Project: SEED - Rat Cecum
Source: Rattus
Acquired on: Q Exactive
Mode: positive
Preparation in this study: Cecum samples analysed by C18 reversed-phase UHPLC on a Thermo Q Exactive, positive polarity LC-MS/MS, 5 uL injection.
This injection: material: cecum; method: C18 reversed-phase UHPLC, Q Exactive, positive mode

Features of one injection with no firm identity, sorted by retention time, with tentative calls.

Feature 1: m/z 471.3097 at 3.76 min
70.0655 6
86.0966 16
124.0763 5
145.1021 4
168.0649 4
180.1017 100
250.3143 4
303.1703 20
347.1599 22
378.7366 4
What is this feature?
Fragments with one fitting formula: 86.0966 C5H12N+, 70.0655 C4H8N+. No formula scored well. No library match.

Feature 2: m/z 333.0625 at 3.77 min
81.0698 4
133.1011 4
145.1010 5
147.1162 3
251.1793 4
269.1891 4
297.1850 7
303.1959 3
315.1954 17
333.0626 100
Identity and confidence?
Composition C12H14N4NaO4S+; not identified further. Another ion of the same compound would help confirm this.

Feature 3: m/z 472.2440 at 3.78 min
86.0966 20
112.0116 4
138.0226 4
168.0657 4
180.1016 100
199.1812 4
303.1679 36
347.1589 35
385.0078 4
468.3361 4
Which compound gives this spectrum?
Fragments with one fitting formula: 86.0966 C5H12N+. Ranked ion formulas (unconfirmed): C25H34N3O6+ 0.34. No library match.

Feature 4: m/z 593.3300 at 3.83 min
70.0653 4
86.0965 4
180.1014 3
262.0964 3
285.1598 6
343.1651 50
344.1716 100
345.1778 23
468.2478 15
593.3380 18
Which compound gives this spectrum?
Likely formula C33H44N4O6 ([M+H]+, ion C33H45N4O6+). Class: Tetrapyrroles and derivatives.
Chance of each structure for C33H44N4O6 [M+H]+: CCC1=C(C)C(Cc2[nH]c(C=C3N=C(CC4NC(=O)C(C)C4CC)C(C)=C3CCC(=O)O)c(CCC(=O)O)c2C)NC1=O (in silico) 0.16; not listed 0.84
Peak assignments: 285.1598 C17H21N2O2+; 343.1651 C19H23N2O4+; 344.1716 C19H24N2O4+•; 468.2478 C26H34N3O5+ (loss of C7H11NO); 593.3380 precursor

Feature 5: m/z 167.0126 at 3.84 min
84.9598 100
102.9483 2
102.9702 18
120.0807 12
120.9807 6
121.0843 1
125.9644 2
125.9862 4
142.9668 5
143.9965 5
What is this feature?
Probably not a sample metabolite as such: calcium adduct ion, CaC5H7N2O2+.

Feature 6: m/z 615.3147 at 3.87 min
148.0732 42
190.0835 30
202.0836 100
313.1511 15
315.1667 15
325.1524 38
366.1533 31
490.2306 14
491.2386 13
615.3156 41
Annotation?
Tentatively Urobilinogen, CCC1=C(C)C(Cc2[nH]c(Cc3[nH]c(CC4NC(=O)C(C)=C4CC)c(C)c3CCC(=O)O)c(CCC(=O)O)c2C)NC1=O (C33H44N4O6, [M+Na]+). Class: Tetrapyrroles and derivatives.
Chance of each structure for C33H44N4O6 [M+Na]+: Urobilinogen, CCC1=C(C)C(Cc2[nH]c(Cc3[nH]c(CC4NC(=O)C(C)=C4CC)c(C)c3CCC(=O)O)c(CCC(=O)O)c2C)NC1=O 0.69; CCC1=C(C)C(Cc2[nH]c(Cc3[nH]c(CC4NC(=O)C(CC)=C4C)c(C)c3CCC(=O)O)c(CCC(=O)O)c2C)NC1=O 0.08; not listed 0.23
Peak assignments: 148.0732 C7H11NNaO+; 190.0835 C9H13NNaO2+; 202.0836 C10H13NNaO2+; 325.1524 C17H22N2NaO3+; 366.1533 C16H22N4O6+•; 490.2306 C26H33N3NaO5+ (loss of C7H11NO); 615.3156 precursor

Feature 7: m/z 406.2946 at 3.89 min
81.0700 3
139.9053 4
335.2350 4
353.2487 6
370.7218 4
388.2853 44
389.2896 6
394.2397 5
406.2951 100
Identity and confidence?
Likely formula C24H39NO4 ([M+H]+, ion C24H40NO4+).
Chance of each structure for C24H39NO4 [M+H]+: CC(CCC(=O)O)C1CCC2C3NC(=O)CC4CC(O)CCC4(C)C3CCC12C 0.14; CC(CCC(=O)O)C1CCC2C3C(=NO)CC4CC(O)CCC4(C)C3CCC12C 0.10; CC(CCC(=O)O)C1CCC2C3CCC4CC(O)CCC4(C)C3CC(=O)NC12C 0.04; not listed 0.72
Peak assignments: 81.0700 C6H9+; 353.2487 C24H33O2+ (loss of 2 H2O + NH3); 388.2853 C24H38NO3+ (loss of H2O); 406.2951 precursor

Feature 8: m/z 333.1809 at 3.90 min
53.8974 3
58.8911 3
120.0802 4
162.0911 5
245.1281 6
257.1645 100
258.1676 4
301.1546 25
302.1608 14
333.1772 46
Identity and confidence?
Tentative composition C18H25N2O4+.
Peak assignments: 120.0802 C8H10N+; 162.0911 C10H12NO+ (loss of C8H13NO3); 245.1281 C14H17N2O2+ (loss of C4H8O2); 257.1645 C16H21N2O+ (loss of C2H4O3); 301.1546 C17H21N2O3+ (loss of CH4O); 333.1772 precursor

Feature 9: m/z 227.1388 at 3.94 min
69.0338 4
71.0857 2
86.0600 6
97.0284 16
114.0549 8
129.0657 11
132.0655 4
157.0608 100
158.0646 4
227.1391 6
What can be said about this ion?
[M+H]+ of C11H18N2O3, probably pentobarbital, CCCC(C)C1(CC)C(=O)NC(=O)NC1=O. Class: Azolidines.
Chance of each structure for C11H18N2O3 [M+H]+: pentobarbital, CCCC(C)C1(CC)C(=O)NC(=O)NC1=O 0.74; not listed 0.26
Peak assignments: 69.0338 C4H5O+ (loss of C7H14N2O2); 86.0600 C4H8NO+ (loss of C7H11NO2); 97.0284 C5H5O2+ (loss of C6H14N2O); 114.0549 C5H8NO2+ (loss of C6H11NO); 129.0657 C5H9N2O2+ (loss of C6H10O); 157.0608 C6H9N2O3+ (piece *C1(CC)C(=O)NC(=O)NC1=O); 227.1391 precursor

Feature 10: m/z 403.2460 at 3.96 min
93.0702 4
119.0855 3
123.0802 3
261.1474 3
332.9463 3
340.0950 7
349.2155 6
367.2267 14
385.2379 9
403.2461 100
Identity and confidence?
Precursor loses 3 H2O to 349.2155. Fragments with one fitting formula: 123.0802 C8H11O+, 119.0855 C9H11+, 93.0702 C7H9+. No formula scored well. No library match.

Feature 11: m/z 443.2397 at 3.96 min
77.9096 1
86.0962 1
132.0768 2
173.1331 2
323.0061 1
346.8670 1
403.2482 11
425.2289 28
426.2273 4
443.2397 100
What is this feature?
Composition C24H36NaO6+; not identified further. This scan alone may not settle the call.
Peak assignments: 173.1331 C13H17+; 403.2482 C24H35O5+ (loss of HNaO); 425.2289 C24H34NaO5+ (loss of H2O); 443.2397 precursor

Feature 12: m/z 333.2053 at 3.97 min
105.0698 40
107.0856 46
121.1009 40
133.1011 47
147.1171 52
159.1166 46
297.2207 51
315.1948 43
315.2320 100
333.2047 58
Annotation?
Tentative composition C20H29O4+.
Peak assignments: 105.0698 C8H9+; 107.0856 C8H11+; 121.1009 C9H13+; 133.1011 C10H13+; 147.1171 C11H15+ (loss of C9H14O4); 159.1166 C12H15+ (loss of C8H14O4); 315.1948 C20H27O3+ (loss of H2O); 333.2047 precursor

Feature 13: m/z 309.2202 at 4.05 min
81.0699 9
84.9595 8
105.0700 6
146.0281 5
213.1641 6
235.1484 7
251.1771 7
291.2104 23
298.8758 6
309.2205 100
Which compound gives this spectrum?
Tentative composition C22H29O+.
Chance of each structure for C22H32O3 [M+H-2H2O]+: Medrysone, CC(=O)C1CCC2C3CC(C)C4=CC(=O)CCC4(C)C3C(O)CC12C 0.29; not listed 0.71
Peak assignments: 81.0699 C6H9+; 105.0700 C8H9+; 213.1641 C16H21+ (loss of C6H8O); 235.1484 C18H19+ (loss of C4H10O); 291.2104 C22H27+ (loss of H2O); 309.2205 precursor

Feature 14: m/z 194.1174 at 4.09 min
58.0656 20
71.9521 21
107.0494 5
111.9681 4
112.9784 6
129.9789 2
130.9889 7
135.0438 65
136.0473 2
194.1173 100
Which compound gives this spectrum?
Likely formula C11H16NO2 ([M]+, ion C11H16NO2+).
Chance of each structure for C11H16NO2 [M]+: (4-carboxyphenyl)methyl-trimethylazanium, C[N+](C)(C)Cc1ccc(C(=O)O)cc1 0.48; (3-carboxyphenyl)methyl-trimethylazanium, C[N+](C)(C)Cc1cccc(C(=O)O)c1 0.03; not listed 0.49
Peak assignments: 58.0656 C3H8N+ (loss of C8H8O2); 107.0494 C7H7O+ (loss of C4H9NO); 135.0438 C8H7O2+ (loss of C3H9N); 194.1173 precursor

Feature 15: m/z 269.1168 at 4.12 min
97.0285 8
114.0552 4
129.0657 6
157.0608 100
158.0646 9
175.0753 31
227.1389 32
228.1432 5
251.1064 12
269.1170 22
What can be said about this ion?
Composition C17H17O3+; not identified further. This scan alone may not settle the call. Much of the strong signal is not assigned to this ion.

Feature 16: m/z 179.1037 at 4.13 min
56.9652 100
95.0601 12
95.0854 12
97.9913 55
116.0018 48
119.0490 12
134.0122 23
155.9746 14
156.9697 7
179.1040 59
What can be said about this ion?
Fragments with one fitting formula: 95.0854 C7H11+. No formula scored well. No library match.

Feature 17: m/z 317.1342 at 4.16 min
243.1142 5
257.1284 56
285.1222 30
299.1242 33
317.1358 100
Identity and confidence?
Tentative composition C16H22NaO5+. This scan alone may not settle the call.

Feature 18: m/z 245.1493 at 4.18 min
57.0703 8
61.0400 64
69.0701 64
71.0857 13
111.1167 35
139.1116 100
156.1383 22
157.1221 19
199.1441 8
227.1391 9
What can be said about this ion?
Tentatively 2-(carbamoylcarbamoyl)-2-ethyl-3-methylhexanoic acid, CCCC(C)C(CC)(C(=O)O)C(=O)NC(N)=O (C11H20N2O4, [M+H]+). Class: Carboxylic acids and derivatives.
Chance of each structure for C11H20N2O4 [M+H]+: 2-(carbamoylcarbamoyl)-2-ethyl-3-methylhexanoic acid, CCCC(C)C(CC)(C(=O)O)C(=O)NC(N)=O 0.67; not listed 0.33
Peak assignments: 57.0703 C4H9+ (loss of C7H12N2O4); 69.0701 C5H9+ (loss of C6H12N2O4); 71.0857 C5H11+ (loss of C6H10N2O4); 111.1167 C8H15+ (loss of C3H6N2O4); 139.1116 C9H15O+ (loss of C2H6N2O3); 156.1383 C9H18NO+ (loss of C2H3NO3); 157.1221 C9H17O2+ (loss of C2H4N2O2); 199.1441 C10H19N2O2+ (loss of CH2O2); 227.1391 C11H19N2O3+ (loss of H2O)

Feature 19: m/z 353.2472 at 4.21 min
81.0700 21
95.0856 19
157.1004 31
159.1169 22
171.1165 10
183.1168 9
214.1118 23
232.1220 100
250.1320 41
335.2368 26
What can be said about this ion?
Composition C24H33O2+; not identified further. This scan alone may not settle the call.

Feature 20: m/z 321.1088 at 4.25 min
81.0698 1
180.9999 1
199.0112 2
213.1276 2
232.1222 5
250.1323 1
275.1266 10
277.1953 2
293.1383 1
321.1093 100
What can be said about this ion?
Tentative composition C18H18NaO4+. This scan alone may not settle the call.

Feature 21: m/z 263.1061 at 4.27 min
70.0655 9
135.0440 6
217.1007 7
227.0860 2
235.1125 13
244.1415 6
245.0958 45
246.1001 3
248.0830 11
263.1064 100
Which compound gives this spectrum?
Precursor loses H2O to 245.0958, CO to 235.1125, CH2O2 to 217.1007. Fragments with one fitting formula: 70.0655 C4H8N+. Ranked ion formulas (unconfirmed): C10H19N2O4S+ 0.11. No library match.

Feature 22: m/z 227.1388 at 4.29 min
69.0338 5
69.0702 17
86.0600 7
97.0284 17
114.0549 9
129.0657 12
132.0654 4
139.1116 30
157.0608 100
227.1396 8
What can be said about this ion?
[M+H]+ of C11H18N2O3, probably pentobarbital, CCCC(C)C1(CC)C(=O)NC(=O)NC1=O. Class: Diazines.
Chance of each structure for C11H18N2O3 [M+H]+: pentobarbital, CCCC(C)C1(CC)C(=O)NC(=O)NC1=O 0.83; 5-ethyl-5-pentan-3-yl-1,3-diazinane-2,4,6-trione, CCC(CC)C1(CC)C(=O)NC(=O)NC1=O 0.04; Amobarbital, CCC1(CCC(C)C)C(=O)N=C(O)NC1=O 0.03; not listed 0.10
Peak assignments: 69.0338 C4H5O+ (loss of C7H14N2O2); 69.0702 C5H9+ (loss of C6H10N2O3); 86.0600 C4H8NO+ (loss of C7H11NO2); 97.0284 C5H5O2+ (loss of C6H14N2O); 114.0549 C5H8NO2+ (loss of C6H11NO); 129.0657 C5H9N2O2+ (loss of C6H10O); 139.1116 C9H15O+ (loss of C2H4N2O2); 157.0608 C6H9N2O3+ (piece *C1(CC)C(=O)NC(=O)NC1=O); 227.1396 precursor

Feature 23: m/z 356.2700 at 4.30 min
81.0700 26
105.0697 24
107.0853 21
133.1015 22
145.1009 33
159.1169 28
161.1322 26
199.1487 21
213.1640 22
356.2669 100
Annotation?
Fragments with one fitting formula: 161.1322 C12H17+, 159.1169 C12H15+, 145.1009 C11H13+, 133.1015 C10H13+, 107.0853 C8H11+, 105.0697 C8H9+, 81.0700 C6H9+. Ranked ion formulas (unconfirmed): C22H34N3O+ 0.23. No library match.

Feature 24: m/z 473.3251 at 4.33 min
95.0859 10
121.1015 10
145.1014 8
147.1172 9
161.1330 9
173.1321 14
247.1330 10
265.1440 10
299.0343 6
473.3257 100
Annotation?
Tentative composition C29H45O5+.
Chance of each structure for C29H44O5 [M+H]+: CC(=O)OC1CC2C3(C)CCC(C(C)C)C3=CCC2(C)C2CCC3(C)OC3C(OC(C)=O)C12C 0.13; CC(=O)OC1CCC2(C)C(CCC3C2CCC2(C)C3CC3OC4(CC(C)CO4)C(=O)C(C)C32)C1 0.05; C=C1CCC2(C(=O)O)CCC3(C)C(=CCC4C5(C)CC(O)C(O)C(CO)C5CCC43C)C2C1C 0.04; CC(=O)OCC12CCC(C(C)=O)C1C1CCC3C(C)(CCC4C(C)(O)C(=O)CCC43C)C1CC2 0.03; not listed 0.75
Peak assignments: 95.0859 C7H11+; 121.1015 C9H13+; 145.1014 C11H13+; 147.1172 C11H15+; 161.1330 C12H17+; 173.1321 C13H17+; 247.1330 C15H19O3+; 265.1440 C15H21O4+; 473.3257 precursor

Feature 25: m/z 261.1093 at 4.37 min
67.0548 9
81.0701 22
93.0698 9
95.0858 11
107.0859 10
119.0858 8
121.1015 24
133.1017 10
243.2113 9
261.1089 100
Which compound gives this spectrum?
Tentative composition C13H18NaO4+.
Peak assignments: 67.0548 C5H7+ (loss of C8H11NaO4); 81.0701 C6H9+ (loss of C7H9NaO4); 93.0698 C7H9+ (loss of C6H9NaO4); 95.0858 C7H11+ (loss of C6H7NaO4); 107.0859 C8H11+ (loss of C5H7NaO4); 119.0858 C9H11+ (loss of C4H7NaO4); 121.1015 C9H13+ (loss of C4H5NaO4); 133.1017 C10H13+ (loss of C3H5NaO4); 261.1089 precursor

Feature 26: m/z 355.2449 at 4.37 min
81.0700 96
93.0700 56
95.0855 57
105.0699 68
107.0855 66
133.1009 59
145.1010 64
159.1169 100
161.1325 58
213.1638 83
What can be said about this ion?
Fragments with one fitting formula: 161.1325 C12H17+, 159.1169 C12H15+, 145.1010 C11H13+, 133.1009 C10H13+, 107.0855 C8H11+, 105.0699 C8H9+, 95.0855 C7H11+, 93.0700 C7H9+, 81.0700 C6H9+. Ranked ion formulas (unconfirmed): C18H36NaO5+ 0.10. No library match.

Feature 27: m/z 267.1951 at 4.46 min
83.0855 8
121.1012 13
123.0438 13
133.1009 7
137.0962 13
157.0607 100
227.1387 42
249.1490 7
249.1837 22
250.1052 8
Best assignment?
Tentative composition C16H27O3+. Much of the strong signal is not assigned to this ion.

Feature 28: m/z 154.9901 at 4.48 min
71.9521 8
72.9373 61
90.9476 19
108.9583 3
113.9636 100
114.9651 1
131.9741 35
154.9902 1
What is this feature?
Reads as inorganic or metal-containing ion.

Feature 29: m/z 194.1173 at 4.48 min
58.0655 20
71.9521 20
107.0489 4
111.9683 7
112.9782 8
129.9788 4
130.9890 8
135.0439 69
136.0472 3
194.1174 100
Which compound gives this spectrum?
Likely formula C11H16NO2 ([M]+, ion C11H16NO2+).
Chance of each structure for C11H16NO2 [M]+: (4-carboxyphenyl)methyl-trimethylazanium, C[N+](C)(C)Cc1ccc(C(=O)O)cc1 0.48; (3-carboxyphenyl)methyl-trimethylazanium, C[N+](C)(C)Cc1cccc(C(=O)O)c1 0.03; not listed 0.49
Peak assignments: 58.0655 C3H8N+ (loss of C8H8O2); 107.0489 C7H7O+ (loss of C4H9NO); 135.0439 C8H7O2+ (loss of C3H9N); 194.1174 precursor

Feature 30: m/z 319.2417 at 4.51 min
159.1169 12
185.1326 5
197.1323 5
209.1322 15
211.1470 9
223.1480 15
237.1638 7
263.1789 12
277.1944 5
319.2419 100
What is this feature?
Tentative composition C24H31+.
Peak assignments: 159.1169 C12H15+ (loss of C12H16); 185.1326 C14H17+ (loss of C10H14); 197.1323 C15H17+ (loss of C9H14); 209.1322 C16H17+ (loss of C8H14); 211.1470 C16H19+ (loss of C8H12); 223.1480 C17H19+ (loss of C7H12); 237.1638 C18H21+ (loss of C6H10); 263.1789 C20H23+ (loss of C4H8); 277.1944 C21H25+ (loss of C3H6); 319.2419 precursor

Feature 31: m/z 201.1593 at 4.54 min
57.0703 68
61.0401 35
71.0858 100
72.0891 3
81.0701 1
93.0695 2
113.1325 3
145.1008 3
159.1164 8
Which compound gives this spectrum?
Likely formula C10H20N2O2 ([M+H]+, ion C10H21N2O2+).
Peak assignments: 57.0703 C4H9+ (loss of C6H12N2O2); 71.0858 C5H11+ (loss of C5H10N2O2)

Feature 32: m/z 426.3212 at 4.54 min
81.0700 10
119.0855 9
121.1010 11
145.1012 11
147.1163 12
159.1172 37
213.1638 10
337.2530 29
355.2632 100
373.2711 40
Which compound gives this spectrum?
[M+NH4]+ of C24H40O5, probably Muricholic acid, CC(CCC(=O)O)C1CCC2C3C(O)C(O)C4CC(O)CCC4(C)C3CCC12C. Class: Steroids and steroid derivatives.
Chance of each structure for C24H40O5 [M+NH4]+: Muricholic acid, CC(CCC(=O)O)C1CCC2C3C(O)C(O)C4CC(O)CCC4(C)C3CCC12C 0.71; CC(CCC(=O)O)C1CCC2C3C(O)CC4CC(O)CCC4(C)C3C(O)CC12C 0.05; not listed 0.24
Peak assignments: 81.0700 C6H9+; 119.0855 C9H11+; 121.1010 C9H13+; 145.1012 C11H13+; 147.1163 C11H15+; 159.1172 C12H15+; 213.1638 C16H21+; 337.2530 C24H33O+ (loss of H11NO4); 355.2632 C24H35O2+ (loss of H9NO3)

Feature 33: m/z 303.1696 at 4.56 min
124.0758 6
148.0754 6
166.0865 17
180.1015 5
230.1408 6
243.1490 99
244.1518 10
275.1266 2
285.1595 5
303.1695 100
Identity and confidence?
[M+H]+ of C17H22N2O3; a weak lead is CCC1=C(C)C(=O)NC1=Cc1[nH]c(C)c(CCC(=O)O)c1C or something close to it. Class: Tetrapyrroles and derivatives.
Chance of each structure for C17H22N2O3 [M+H]+: CCC1=C(C)C(=O)NC1=Cc1[nH]c(C)c(CCC(=O)O)c1C 0.20; CCC1=C(CC)C(=Cc2[nH]cc(CCC(=O)O)c2C)NC1=O 0.04; CCC1=C(C)C(=O)NC1=Cc1cc(C)c(CCCC(=O)O)[nH]1 0.03; not listed 0.73
Peak assignments: 124.0758 C7H10NO+ (loss of C10H13NO2); 148.0754 C9H10NO+ (loss of C8H13NO2); 166.0865 C9H12NO2+ (loss of C8H11NO); 180.1015 C10H14NO2+ (loss of C7H9NO); 243.1490 C15H19N2O+ (loss of C2H4O2); 285.1595 C17H21N2O2+ (loss of H2O); 303.1695 precursor

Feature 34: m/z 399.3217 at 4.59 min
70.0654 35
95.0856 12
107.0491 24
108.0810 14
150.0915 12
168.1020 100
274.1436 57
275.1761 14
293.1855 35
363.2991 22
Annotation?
Tentative composition C22H43N2O4+. Another ion of the same compound would help confirm this.
Peak assignments: 70.0654 C4H8N+; 95.0856 C7H11+; 107.0491 C7H7O+; 108.0810 C7H10N+; 150.0915 C9H12NO+; 168.1020 C9H14NO2+; 363.2991 C22H39N2O2+ (loss of 2 H2O)
